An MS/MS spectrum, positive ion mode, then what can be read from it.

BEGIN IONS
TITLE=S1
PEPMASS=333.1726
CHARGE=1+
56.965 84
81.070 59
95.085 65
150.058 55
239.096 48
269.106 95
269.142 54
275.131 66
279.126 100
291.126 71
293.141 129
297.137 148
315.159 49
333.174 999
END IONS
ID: Losses from the precursor: C3H6 to 291.126. By mass alone: 95.085 C7H11+, 81.070 C6H9+. No confident formula. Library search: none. Observed at 6.3 min.

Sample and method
Species: Homo sapiens
MS platform: Q Exactive
Study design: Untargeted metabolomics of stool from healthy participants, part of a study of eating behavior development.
Extract: ethanol-water (9:1)
Material: stool
Clinical group: healthy
Method: C18 RP-UHPLC, Q Exactive, positive mode
Study: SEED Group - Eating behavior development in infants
